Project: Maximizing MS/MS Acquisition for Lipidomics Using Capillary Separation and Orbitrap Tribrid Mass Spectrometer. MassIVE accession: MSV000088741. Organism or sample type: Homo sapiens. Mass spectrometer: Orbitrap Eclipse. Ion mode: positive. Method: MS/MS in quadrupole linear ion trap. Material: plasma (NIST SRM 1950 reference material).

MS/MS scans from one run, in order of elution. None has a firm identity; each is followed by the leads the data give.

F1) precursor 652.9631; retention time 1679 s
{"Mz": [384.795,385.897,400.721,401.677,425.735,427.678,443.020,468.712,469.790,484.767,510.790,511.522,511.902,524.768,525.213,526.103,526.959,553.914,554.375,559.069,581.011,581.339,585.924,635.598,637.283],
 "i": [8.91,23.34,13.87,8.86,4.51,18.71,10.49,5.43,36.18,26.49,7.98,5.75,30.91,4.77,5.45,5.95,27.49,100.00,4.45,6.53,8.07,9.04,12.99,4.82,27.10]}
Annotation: Likely inorganic or metal-containing ion.

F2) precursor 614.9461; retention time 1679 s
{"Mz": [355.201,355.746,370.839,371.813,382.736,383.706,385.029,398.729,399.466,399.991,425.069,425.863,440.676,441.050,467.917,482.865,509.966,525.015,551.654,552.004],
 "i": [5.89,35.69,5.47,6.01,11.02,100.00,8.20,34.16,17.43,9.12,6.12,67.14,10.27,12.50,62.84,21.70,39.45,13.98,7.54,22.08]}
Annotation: Likely inorganic or metal-containing ion.

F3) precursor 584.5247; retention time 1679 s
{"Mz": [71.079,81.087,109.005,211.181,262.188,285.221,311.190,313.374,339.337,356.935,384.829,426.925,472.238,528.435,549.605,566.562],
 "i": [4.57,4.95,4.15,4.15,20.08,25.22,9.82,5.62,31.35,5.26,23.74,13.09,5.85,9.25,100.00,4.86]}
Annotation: Ion formula probably C35H70NO5+. Much of the strong signal is not assigned to this ion.

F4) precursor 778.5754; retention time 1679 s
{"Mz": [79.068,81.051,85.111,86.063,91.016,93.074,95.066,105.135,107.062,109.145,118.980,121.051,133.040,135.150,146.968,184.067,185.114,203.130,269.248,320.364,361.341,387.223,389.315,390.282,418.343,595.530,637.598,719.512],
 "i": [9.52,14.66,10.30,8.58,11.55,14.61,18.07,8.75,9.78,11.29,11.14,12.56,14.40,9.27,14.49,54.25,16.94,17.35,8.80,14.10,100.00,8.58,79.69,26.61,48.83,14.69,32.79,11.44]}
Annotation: Ion formula probably C45H81NO7P+. Much of the strong signal is not assigned to this ion.

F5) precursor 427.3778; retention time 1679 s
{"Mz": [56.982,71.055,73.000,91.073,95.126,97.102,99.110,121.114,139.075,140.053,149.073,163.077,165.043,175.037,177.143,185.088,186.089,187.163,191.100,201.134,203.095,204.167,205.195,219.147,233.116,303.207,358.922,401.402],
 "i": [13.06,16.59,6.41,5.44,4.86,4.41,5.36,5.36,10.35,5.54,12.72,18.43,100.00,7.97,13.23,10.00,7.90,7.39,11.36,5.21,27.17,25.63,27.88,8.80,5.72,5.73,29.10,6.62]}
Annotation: Ion formula probably C26H51O4+. Much of the strong signal is not assigned to this ion.

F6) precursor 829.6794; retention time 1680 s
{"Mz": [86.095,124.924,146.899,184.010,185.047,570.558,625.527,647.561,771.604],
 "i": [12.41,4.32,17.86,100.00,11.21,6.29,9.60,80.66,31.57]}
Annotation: Ion formula probably C47H94N2O7P+.

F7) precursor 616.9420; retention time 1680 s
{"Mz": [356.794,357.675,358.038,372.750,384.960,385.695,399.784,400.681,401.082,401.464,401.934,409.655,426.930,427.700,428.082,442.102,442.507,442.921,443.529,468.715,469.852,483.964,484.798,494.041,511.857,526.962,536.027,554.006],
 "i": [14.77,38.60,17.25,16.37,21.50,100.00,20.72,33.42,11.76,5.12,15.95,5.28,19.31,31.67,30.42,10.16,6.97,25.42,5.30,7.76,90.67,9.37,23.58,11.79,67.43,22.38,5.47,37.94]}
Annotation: Likely inorganic or metal-containing ion.

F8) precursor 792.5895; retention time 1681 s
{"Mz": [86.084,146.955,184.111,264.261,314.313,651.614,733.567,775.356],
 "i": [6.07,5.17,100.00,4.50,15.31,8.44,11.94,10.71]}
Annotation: Likely the lipid PC 38:4 (C46H84NO8P, [M+H-H2O]+).
Annotated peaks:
- 184.111 C13H14N+

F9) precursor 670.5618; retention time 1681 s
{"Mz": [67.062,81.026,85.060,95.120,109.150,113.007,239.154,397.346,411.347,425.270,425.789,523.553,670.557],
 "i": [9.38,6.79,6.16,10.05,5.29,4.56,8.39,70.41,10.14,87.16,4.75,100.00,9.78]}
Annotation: Ion formula C39H76NO7+; adduct and structure open. A better scan would help confirm this. Much of the strong signal is not assigned to this ion.

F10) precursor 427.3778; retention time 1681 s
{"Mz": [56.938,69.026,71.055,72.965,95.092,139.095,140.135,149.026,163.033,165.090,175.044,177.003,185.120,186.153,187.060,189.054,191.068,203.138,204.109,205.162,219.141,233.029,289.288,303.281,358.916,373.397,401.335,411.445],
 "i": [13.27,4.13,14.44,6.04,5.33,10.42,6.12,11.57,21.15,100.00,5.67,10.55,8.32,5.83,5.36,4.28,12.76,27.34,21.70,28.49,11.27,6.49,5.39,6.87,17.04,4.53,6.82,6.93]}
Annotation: Ion formula probably C26H51O4+. Much of the strong signal is not assigned to this ion.

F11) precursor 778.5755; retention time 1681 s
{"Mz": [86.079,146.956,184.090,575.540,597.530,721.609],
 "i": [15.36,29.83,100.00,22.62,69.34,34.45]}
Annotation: Ion formula probably C45H81NO7P+. A better scan would help confirm this.

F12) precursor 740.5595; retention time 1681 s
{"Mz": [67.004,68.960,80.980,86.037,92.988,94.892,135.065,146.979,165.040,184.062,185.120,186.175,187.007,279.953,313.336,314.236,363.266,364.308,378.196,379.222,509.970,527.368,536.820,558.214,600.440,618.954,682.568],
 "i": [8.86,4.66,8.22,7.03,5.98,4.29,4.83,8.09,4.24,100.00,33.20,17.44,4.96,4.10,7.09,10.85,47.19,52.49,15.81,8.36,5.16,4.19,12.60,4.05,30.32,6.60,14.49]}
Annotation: Ion formula probably C42H79NO7P+. A better scan would help confirm this.

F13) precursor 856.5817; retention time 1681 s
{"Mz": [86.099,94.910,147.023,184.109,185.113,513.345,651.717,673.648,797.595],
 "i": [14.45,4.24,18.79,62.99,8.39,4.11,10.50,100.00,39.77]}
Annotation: Likely the lipid PC 40:6 (C48H84NO8P, [M+Na]+). Another ion of the same compound would help confirm this.
Annotated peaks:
- 513.345 C30H51NaO3P+
- 673.648 C46H84NNa+•

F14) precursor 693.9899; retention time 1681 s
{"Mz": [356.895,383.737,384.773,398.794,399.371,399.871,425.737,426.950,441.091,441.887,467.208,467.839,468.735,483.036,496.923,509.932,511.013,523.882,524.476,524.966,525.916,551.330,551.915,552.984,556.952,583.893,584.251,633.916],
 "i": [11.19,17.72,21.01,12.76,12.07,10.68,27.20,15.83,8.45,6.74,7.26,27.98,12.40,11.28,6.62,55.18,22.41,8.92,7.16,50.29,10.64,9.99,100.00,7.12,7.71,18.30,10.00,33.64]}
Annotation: Likely inorganic or metal-containing ion.

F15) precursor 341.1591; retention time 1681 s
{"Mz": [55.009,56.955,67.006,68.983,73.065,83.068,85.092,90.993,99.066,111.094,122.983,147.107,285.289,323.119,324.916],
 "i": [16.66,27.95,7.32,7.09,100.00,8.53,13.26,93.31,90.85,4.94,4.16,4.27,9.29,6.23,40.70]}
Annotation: Not annotated.

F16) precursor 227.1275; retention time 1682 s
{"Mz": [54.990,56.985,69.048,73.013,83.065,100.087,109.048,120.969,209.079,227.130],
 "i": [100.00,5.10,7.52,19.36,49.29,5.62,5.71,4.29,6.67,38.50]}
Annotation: Ion formula C12H19O4+; adduct and structure open. A better scan would help confirm this. Much of the strong signal is not assigned to this ion.

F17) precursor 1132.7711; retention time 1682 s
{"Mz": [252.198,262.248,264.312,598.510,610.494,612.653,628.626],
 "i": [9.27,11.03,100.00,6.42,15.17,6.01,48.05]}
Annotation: Ion formula C60H110NO18+; adduct and structure open. A better scan would help confirm this. Much of the strong signal is not assigned to this ion.

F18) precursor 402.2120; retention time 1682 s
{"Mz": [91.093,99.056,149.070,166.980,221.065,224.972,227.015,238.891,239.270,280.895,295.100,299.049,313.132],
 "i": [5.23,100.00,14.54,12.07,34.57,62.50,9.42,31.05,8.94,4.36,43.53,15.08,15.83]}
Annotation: Likely siloxane background ion. A better scan would help confirm this.

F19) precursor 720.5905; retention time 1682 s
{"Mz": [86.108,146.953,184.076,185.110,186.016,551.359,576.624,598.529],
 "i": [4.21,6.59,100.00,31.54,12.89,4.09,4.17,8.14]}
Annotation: Likely the lipid PC O-32:0 (C40H82NO7P, [M+H]+).
Annotated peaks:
- 184.076 C12H10NO+
- 186.016 C3H9NO6P+
- 598.529 C36H73NO3P+
